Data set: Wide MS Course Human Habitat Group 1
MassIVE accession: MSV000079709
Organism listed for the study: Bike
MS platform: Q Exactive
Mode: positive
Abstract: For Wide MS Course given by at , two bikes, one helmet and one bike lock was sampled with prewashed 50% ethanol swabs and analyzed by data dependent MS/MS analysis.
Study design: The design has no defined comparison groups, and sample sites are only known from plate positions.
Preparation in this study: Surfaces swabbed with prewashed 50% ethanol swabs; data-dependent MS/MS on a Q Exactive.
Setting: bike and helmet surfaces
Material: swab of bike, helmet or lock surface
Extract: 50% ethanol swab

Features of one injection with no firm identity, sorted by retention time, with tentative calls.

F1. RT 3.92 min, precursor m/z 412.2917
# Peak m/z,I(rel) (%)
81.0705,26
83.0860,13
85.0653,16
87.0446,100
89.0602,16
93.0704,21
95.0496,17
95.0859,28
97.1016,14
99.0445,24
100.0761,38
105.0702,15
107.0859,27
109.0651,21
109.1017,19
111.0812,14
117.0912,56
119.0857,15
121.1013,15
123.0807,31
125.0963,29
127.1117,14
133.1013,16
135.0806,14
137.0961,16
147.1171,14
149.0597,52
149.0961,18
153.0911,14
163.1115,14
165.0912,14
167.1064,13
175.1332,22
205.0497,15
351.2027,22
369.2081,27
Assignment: Tentative composition C19H42NO8+.
Fragment ions: 175.1332: C9H19O3+ | 167.1064: C10H15O2+ | 165.0912: C10H13O2+ | 163.1115: C11H15O+ | 153.0911: C9H13O2+ | 149.0961: C10H13O+ | 149.0597: C9H9O2+ | 147.1171: C11H15+ | 137.0961: C9H13O+ | 135.0806: C9H11O+ | 133.1013: C10H13+ | 127.1117: C8H15O+ | 125.0963: C8H13O+ | 123.0807: C8H11O+ | 119.0857: C9H11+ | 117.0912: C6H13O2+ | 111.0812: C7H11O+ | 109.1017: C8H13+ | 109.0651: C7H9O+ | 107.0859: C8H11+ | 105.0702: C8H9+ | 99.0445: C5H7O2+ | 97.1016: C7H13+ | 95.0859: C7H11+ | 95.0496: C6H7O+ | 93.0704: C7H9+ | 89.0602: C4H9O2+ | 87.0446: C4H7O2+ | 85.0653: C5H9O+ | 83.0860: C6H11+ | 81.0705: C6H9+

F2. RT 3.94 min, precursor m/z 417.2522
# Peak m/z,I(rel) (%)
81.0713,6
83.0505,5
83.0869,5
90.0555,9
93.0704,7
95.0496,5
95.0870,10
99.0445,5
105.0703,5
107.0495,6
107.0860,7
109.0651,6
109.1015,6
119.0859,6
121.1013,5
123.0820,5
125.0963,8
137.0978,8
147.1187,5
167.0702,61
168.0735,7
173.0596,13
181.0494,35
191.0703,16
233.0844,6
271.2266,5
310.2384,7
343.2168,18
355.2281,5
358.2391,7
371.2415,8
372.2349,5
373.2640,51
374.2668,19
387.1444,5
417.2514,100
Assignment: Precursor loses CO2 to 373.2640. Low-mass fragments fit 125.0963 C8H13O+, 119.0859 C9H11+, 109.1015 C8H13+, 109.0651 C7H9O+, 107.0860 C8H11+, 107.0495 C7H7O+, 105.0703 C8H9+, 99.0445 C5H7O2+, 95.0496 C6H7O+, 93.0704 C7H9+, 90.0555 C3H8NO2+.

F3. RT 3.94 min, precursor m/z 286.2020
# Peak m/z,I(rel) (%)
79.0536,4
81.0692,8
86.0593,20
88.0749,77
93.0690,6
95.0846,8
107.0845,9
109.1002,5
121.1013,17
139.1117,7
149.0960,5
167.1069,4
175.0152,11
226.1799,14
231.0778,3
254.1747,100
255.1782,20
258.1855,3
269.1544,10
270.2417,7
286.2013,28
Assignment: Low-mass fragments fit 139.1117 C9H15O+.

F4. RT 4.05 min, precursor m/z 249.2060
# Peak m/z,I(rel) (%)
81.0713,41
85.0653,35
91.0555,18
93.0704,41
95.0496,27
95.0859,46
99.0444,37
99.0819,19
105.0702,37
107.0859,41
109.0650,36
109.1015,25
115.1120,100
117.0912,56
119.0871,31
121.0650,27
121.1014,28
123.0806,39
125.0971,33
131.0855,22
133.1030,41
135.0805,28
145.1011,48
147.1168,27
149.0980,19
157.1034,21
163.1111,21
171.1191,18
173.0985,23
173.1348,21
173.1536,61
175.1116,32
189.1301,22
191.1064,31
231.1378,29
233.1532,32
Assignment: Ion C13H29O4+, likely [M+H]+ of C13H28O4; structure open.

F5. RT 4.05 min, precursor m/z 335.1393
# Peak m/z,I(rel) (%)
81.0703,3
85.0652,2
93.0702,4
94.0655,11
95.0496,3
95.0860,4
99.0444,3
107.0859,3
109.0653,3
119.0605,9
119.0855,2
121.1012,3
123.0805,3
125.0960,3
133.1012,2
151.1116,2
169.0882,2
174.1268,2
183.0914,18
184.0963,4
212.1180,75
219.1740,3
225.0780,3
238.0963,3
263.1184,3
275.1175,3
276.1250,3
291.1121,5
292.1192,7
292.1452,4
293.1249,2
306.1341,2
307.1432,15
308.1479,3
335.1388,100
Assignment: Low-mass fragments fit 119.0605 C7H7N2+, 95.0860 C7H11+, 94.0655 C6H8N+.

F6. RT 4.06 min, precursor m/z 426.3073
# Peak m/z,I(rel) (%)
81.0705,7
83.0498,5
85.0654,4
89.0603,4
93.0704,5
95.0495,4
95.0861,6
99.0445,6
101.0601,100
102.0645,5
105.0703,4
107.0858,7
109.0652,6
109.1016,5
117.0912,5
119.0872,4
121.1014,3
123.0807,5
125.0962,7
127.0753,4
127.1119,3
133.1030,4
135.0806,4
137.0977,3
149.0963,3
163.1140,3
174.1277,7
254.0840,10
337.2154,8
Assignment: Low-mass fragments fit 174.1277 C12H16N+, 125.0962 C8H13O+, 123.0807 C8H11O+, 109.0652 C7H9O+, 107.0858 C8H11+, 101.0601 C5H9O2+, 99.0445 C5H7O2+, 95.0861 C7H11+, 81.0705 C6H9+.

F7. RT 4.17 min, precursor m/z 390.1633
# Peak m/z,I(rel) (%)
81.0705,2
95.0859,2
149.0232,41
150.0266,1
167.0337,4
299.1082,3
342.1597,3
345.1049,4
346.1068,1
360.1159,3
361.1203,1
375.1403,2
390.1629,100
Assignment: Candidate ion formulas, none certain: C17H25N3NaO6+ (87% of fragment height).

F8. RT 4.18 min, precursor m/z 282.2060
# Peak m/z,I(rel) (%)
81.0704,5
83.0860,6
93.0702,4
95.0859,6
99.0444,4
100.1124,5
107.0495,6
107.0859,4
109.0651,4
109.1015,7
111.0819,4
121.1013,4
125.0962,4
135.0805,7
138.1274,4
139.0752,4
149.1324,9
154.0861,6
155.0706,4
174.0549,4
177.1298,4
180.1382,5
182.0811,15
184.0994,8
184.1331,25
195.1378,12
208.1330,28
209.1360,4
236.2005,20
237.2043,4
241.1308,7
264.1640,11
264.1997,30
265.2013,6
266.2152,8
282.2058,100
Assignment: Ion C16H28NO3+, likely [M+H]+ of C16H27NO3; structure open.
Fragment ions: 282.2058: precursor | 236.2005: C15H26NO+ | 208.1330: C12H18NO2+ | 195.1378: C12H19O2+ | 184.1331: C10H18NO2+ | 182.0811: C9H12NO3+ | 180.1382: C11H18NO+ | 155.0706: C8H11O3+ | 154.0861: C8H12NO2+ | 149.1324: C11H17+ | 139.0752: C8H11O2+ | 138.1274: C9H16N+ | 135.0805: C9H11O+ | 125.0962: C8H13O+ | 109.1015: C8H13+ | 109.0651: C7H9O+ | 107.0859: C8H11+ | 107.0495: C7H7O+ | 100.1124: C6H14N+ | 99.0444: C5H7O2+ | 95.0859: C7H11+ | 93.0702: C7H9+ | 83.0860: C6H11+ | 81.0704: C6H9+
